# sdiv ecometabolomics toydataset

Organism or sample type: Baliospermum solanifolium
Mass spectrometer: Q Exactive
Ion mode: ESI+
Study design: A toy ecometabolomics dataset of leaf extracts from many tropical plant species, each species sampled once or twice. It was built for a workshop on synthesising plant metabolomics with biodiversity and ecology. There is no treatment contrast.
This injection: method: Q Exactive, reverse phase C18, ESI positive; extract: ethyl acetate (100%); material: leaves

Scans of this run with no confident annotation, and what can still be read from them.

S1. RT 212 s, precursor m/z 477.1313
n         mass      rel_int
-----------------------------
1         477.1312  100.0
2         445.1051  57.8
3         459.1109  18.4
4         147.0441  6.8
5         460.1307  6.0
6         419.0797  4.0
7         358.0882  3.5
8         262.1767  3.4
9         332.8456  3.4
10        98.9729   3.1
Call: Likely formula C25H26O7 ([M+K]+, ion C25H26KO7+). This ion alone may not settle the call.
Assigned peaks: 147.0441: C9H7O2+; 445.1051: C24H22KO6+ loss of CH4O; 460.1307: C25H25KO6+•; 477.1312: precursor

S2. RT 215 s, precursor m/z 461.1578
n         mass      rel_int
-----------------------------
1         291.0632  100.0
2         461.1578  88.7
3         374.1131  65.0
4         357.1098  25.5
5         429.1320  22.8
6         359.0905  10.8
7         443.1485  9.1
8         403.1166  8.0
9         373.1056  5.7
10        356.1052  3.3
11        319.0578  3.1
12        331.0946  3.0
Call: Tentative composition C25H26NaO7+.
Assigned peaks: 291.0632: C16H12NaO4+; 357.1098: C21H18NaO4+; 359.0905: C20H16NaO5+; 373.1056: C21H18NaO5+ loss of C4H8O2; 374.1131: C21H19NaO5+•; 403.1166: C22H20NaO6+ loss of C3H6O; 429.1320: C24H22NaO6+ loss of CH4O; 443.1485: C25H24NaO6+ loss of H2O; 461.1578: precursor

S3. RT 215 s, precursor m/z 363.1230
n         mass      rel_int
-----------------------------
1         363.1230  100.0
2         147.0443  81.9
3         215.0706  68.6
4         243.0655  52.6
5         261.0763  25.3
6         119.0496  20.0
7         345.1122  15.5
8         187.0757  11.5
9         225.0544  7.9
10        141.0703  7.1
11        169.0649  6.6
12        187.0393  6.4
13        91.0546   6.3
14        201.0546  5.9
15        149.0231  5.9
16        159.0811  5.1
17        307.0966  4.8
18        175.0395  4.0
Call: Likely formula C22H18O5 ([M+H]+, ion C22H19O5+).
Assigned peaks: 91.0546: C7H7+; 119.0496: C8H7O+; 141.0703: C11H9+; 147.0443: C9H7O2+; 149.0231: C8H5O3+; 159.0811: C11H11O+; 169.0649: C12H9O+; 175.0395: C10H7O3+; 187.0393: C11H7O3+; 187.0757: C12H11O2+; 201.0546: C12H9O3+; 215.0706: C13H11O3+; 243.0655: C14H11O4+; 261.0763: C14H13O5+; 307.0966: C19H15O4+ loss of C3H4O; 345.1122: C22H17O4+ loss of H2O; 363.1230: precursor

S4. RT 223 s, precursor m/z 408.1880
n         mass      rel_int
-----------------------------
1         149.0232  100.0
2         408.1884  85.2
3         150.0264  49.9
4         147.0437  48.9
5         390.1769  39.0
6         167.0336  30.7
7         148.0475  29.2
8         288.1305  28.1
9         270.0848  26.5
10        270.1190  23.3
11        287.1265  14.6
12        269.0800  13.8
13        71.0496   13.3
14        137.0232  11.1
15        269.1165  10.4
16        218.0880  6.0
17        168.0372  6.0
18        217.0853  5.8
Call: Ion formula C25H27O5+; adduct and structure open. The selected precursor is its M+1 isotope peak.

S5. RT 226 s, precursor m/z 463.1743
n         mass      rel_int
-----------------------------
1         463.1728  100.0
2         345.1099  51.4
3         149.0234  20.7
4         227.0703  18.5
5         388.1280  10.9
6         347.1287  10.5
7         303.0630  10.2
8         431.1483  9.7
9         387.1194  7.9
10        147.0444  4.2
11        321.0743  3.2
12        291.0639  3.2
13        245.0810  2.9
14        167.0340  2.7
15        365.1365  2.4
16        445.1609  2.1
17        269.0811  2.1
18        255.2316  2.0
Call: Likely formula C25H28O7 ([M+Na]+, ion C25H28NaO7+). This ion alone may not settle the call.
Assigned peaks: 147.0444: C9H7O2+; 149.0234: C8H5O3+; 167.0340: C8H7O4+; 227.0703: C14H11O3+; 245.0810: C14H13O4+; 269.0811: C16H13O4+; 291.0639: C16H12NaO4+; 303.0630: C17H12NaO4+; 321.0743: C17H14NaO5+; 345.1099: C20H18NaO4+; 347.1287: C22H19O4+; 365.1365: C20H22NaO5+ loss of C5H6O2; 388.1280: C22H21NaO5+•; 431.1483: C24H24NaO6+ loss of CH4O; 463.1728: precursor

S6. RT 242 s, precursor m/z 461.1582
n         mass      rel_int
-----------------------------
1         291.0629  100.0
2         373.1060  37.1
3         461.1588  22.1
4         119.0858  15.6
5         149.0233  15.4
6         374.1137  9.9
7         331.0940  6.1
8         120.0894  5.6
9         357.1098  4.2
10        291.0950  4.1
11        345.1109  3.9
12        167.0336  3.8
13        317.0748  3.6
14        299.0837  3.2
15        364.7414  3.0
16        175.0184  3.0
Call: Likely formula C25H26O7 ([M+Na]+, ion C25H26NaO7+). This ion alone may not settle the call.
Assigned peaks: 119.0858: C9H11+; 149.0233: C8H5O3+; 291.0629: C16H12NaO4+; 331.0940: C19H16NaO4+; 357.1098: C21H18NaO4+; 373.1060: C21H18NaO5+ loss of C4H8O2; 461.1588: precursor

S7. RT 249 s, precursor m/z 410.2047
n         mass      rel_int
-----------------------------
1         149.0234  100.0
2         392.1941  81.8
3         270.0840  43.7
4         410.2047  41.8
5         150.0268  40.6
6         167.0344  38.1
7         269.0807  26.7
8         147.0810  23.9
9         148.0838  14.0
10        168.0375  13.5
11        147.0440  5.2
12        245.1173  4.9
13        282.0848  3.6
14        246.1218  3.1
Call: Ion formula C25H29O5+; adduct and structure open. The selected precursor is its M+1 isotope peak.

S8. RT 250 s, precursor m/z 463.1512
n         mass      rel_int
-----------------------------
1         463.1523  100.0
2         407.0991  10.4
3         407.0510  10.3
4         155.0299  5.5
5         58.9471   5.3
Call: Tentative composition C25H28KO6+. This ion alone may not settle the call.
